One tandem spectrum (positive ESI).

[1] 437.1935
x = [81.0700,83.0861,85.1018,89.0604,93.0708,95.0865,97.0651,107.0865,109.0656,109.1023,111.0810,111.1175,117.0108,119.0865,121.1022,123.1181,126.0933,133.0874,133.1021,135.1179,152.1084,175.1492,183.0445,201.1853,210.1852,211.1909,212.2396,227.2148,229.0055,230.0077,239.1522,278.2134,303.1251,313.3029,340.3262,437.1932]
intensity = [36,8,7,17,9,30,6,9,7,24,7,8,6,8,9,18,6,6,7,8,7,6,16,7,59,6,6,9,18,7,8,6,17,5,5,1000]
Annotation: Tentative composition C26H29O6+. Possibly formed in the source. Retention time: 8.3 min.

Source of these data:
Organisms in the study include: Homo sapiens, Propionibacterium acnes
Instrument: Q Exactive
Preparation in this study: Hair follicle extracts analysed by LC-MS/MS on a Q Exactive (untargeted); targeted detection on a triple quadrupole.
Study design: Hair follicle extracts were analysed to detect propimycin, a cyclic peptide potentially produced by Propionibacterium acnes in skin pores. Untargeted LC-MS was combined with targeted analysis. Samples include patient follicle extracts, colony samples, blanks and standards.
Data set: hair follicles propimycin detection
Tags: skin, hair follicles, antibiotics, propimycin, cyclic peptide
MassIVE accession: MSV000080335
